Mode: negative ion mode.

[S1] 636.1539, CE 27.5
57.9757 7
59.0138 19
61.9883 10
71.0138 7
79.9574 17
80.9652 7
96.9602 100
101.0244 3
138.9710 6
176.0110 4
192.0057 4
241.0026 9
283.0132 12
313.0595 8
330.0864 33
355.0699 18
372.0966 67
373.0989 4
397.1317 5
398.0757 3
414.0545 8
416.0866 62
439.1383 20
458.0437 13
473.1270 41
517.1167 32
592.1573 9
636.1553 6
Low-mass fragments fit 71.0138 C3H3O2-, 59.0138 C2H3O2-.

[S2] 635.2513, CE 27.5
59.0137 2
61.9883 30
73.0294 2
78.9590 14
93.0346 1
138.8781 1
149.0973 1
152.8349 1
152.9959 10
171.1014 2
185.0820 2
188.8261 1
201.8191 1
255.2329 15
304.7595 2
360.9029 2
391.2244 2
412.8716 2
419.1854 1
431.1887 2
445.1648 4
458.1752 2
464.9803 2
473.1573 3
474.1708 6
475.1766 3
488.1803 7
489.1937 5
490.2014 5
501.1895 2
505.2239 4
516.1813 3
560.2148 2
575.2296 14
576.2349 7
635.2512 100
Composition C36H35N4O7-; not identified further.

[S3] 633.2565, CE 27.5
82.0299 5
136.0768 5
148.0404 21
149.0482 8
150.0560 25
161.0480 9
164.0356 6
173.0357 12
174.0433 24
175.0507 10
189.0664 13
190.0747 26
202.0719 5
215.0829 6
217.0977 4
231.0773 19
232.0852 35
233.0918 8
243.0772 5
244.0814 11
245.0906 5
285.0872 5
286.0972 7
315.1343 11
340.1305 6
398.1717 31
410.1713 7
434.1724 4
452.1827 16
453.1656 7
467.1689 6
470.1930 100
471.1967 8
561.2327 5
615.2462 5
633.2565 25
Low-mass fragments fit 173.0357 C9H5N2O2-, 150.0560 C8H8NO2-, 148.0404 C8H6NO2-, 82.0299 C4H4NO-.

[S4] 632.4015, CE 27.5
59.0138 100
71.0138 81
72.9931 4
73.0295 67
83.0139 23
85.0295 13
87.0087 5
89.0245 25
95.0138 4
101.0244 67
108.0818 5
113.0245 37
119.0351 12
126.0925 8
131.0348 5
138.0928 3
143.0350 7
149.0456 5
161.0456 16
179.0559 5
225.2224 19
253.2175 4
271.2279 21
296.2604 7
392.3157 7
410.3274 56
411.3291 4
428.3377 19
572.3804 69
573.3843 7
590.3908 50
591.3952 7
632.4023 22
Ion formula probably C32H58NO11-.
Annotated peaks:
- 59.0138 C2H3O2-
- 71.0138 C3H3O2-
- 72.9931 C2HO3-
- 73.0295 C3H5O2-
- 83.0139 C4H3O2-
- 85.0295 C4H5O2-
- 87.0087 C3H3O3-
- 89.0245 C3H5O3-
- 101.0244 C4H5O3-
- 108.0818 C7H10N-
- 113.0245 C5H5O3-
- 119.0351 C4H7O4-
- 126.0925 C7H12NO-
- 131.0348 C5H7O4-
- 143.0350 C6H7O4-
- 149.0456 C5H9O5-
- 161.0456 C6H9O5-
- 179.0559 C6H11O6-
- 225.2224 C15H29O-
- 271.2279 C16H31O3-
- 296.2604 C18H34NO2-
- 410.3274 C24H44NO4-
- 572.3804 C30H54NO9- (loss of C2H4O2)
- 590.3908 C30H56NO10- (loss of C2H2O)
- 632.4023 C32H58NO11- precursor

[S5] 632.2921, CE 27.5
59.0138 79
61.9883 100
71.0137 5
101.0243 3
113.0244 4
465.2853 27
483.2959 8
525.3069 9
Low-mass fragments fit 71.0137 C3H3O2-, 59.0138 C2H3O2-.

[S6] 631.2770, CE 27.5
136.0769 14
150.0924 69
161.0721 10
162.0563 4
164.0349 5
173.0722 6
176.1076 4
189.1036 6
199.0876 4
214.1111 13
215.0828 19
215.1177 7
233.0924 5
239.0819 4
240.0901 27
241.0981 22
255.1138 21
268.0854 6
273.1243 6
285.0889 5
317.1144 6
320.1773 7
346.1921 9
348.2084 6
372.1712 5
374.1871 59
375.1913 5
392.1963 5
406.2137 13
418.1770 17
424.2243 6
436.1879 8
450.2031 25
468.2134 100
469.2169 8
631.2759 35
Low-mass fragments fit 161.0721 C9H9N2O-, 150.0924 C9H12NO-, 136.0769 C8H10NO-. Tentative formulas, best first: C26H43N6O10S-, score 0.16.

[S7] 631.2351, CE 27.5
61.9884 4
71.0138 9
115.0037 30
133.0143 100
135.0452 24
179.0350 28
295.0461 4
Ion formula probably C32H35N6O6S-.
Annotated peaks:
- 71.0138 C3H3O2-
- 115.0037 C4H3O4-
- 133.0143 C4H5O5-
- 179.0350 C9H7O4-

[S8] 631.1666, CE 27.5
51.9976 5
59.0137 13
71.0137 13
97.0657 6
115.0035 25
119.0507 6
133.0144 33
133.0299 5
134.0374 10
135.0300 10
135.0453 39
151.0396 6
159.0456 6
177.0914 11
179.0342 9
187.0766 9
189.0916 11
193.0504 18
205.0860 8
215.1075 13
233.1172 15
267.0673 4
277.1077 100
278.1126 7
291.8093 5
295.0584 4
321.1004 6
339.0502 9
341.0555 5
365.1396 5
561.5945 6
Ion formula probably C30H31O15-.
Annotated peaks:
- 59.0137 C2H3O2-
- 71.0137 C3H3O2-
- 97.0657 C6H9O-
- 115.0035 C4H3O4-
- 119.0507 C8H7O-
- 133.0144 C4H5O5-
- 133.0299 C8H5O2-
- 134.0374 C8H6O2-•
- 135.0300 C4H7O5-
- 135.0453 C8H7O2-
- 151.0396 C8H7O3-
- 159.0456 C10H7O2-
- 187.0766 C12H11O2-
- 189.0916 C12H13O2-
- 193.0504 C10H9O4-
- 215.1075 C14H15O2-
- 267.0673 C16H11O4-
- 365.1396 C22H21O5-

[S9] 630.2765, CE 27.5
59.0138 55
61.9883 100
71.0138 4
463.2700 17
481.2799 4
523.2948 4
Low-mass fragments fit 59.0138 C2H3O2-. Tentative formulas, best first: C33H46NO7P2-, score 0.20.

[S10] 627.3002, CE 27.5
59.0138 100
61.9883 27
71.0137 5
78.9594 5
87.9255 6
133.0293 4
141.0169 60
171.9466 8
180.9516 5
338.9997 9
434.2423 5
Low-mass fragments fit 71.0137 C3H3O2-, 59.0138 C2H3O2-.

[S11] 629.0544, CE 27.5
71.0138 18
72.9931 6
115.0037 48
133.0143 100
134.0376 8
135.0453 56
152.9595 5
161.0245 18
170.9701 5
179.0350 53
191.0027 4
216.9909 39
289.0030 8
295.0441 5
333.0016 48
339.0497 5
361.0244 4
Low-mass fragments fit 115.0037 C4H3O4-, 72.9931 C2HO3-, 71.0138 C3H3O2-.

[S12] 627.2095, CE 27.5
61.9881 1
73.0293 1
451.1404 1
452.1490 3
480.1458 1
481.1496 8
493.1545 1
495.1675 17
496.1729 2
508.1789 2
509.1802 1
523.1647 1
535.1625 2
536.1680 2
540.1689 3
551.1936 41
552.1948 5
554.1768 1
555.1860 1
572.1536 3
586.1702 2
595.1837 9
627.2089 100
Neutral losses: CH4O to 595.1837, C5H8O4 to 495.1675. Tentative formulas, best first: C33H31N4O9-, score 0.11.

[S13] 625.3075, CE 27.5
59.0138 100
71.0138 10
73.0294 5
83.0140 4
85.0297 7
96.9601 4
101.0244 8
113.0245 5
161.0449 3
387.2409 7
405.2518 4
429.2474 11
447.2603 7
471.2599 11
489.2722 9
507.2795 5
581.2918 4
Likely formula C27H48O13 ([M+HCOO]-, ion C28H49O15-).
Annotated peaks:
- 59.0138 C2H3O2-
- 71.0138 C3H3O2-
- 73.0294 C3H5O2-
- 85.0297 C4H5O2-
- 101.0244 C4H5O3-
- 113.0245 C5H5O3-
- 387.2409 C20H35O7-
- 447.2603 C22H39O9-
- 471.2599 C24H39O9-
- 489.2722 C24H41O10-

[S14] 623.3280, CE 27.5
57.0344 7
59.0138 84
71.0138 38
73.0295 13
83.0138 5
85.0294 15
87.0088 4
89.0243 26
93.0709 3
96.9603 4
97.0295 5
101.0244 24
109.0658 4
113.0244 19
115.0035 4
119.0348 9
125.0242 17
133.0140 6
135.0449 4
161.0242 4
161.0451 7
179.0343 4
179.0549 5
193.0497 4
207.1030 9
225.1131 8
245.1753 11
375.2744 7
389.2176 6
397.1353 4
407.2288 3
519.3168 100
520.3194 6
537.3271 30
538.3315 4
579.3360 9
Likely formula C29H52O14 ([M-H]-, ion C29H51O14-).
Annotated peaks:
- 57.0344 C3H5O-
- 59.0138 C2H3O2-
- 71.0138 C3H3O2-
- 73.0295 C3H5O2-
- 83.0138 C4H3O2-
- 85.0294 C4H5O2-
- 89.0243 C3H5O3-
- 97.0295 C5H5O2-
- 101.0244 C4H5O3-
- 113.0244 C5H5O3-
- 115.0035 C4H3O4-
- 119.0348 C4H7O4-
- 125.0242 C6H5O3-
- 133.0140 C4H5O5-
- 135.0449 C8H7O2-
- 161.0451 C6H9O5-
- 207.1030 C12H15O3-
- 225.1131 C12H17O4-

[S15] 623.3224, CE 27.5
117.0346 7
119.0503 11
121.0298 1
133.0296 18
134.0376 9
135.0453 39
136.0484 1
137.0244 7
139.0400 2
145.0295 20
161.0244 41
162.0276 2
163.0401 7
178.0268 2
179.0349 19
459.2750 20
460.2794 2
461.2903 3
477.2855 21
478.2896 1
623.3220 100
Likely formula C36H48O9 ([M-H]-, ion C36H47O9-).
Annotated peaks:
- 117.0346 C8H5O-
- 119.0503 C8H7O-
- 133.0296 C8H5O2-
- 134.0376 C8H6O2-•
- 135.0453 C8H7O2-
- 137.0244 C7H5O3-
- 139.0400 C7H7O3-
- 145.0295 C9H5O2-
- 161.0244 C9H5O3-
- 163.0401 C9H7O3-
- 179.0349 C9H7O4-
- 459.2750 C27H39O6-
- 477.2855 C27H41O7-
- 623.3220 C36H47O9- precursor

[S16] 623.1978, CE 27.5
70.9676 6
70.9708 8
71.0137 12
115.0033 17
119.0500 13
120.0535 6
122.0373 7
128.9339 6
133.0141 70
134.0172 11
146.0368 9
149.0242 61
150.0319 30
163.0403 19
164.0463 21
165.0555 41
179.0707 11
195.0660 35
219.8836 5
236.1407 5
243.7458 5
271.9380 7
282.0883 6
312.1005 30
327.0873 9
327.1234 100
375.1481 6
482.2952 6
Likely formula C29H36O15 ([M-H]-, ion C29H35O15-).
Annotated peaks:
- 71.0137 C3H3O2-
- 115.0033 C4H3O4-
- 119.0500 C8H7O-
- 133.0141 C4H5O5-
- 149.0242 C8H5O3-
- 150.0319 C8H6O3-•
- 163.0403 C9H7O3-
- 165.0555 C9H9O3-
- 195.0660 C10H11O4-
- 312.1005 C18H16O5-•
- 327.0873 C18H15O6-

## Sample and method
Species named by the depositors: Adiantum capillus-veneris
Acquired on: Q Exactive
Project: Reference metabolome of Adiantum capillus-veneris, several tissues, redundant spectra removed
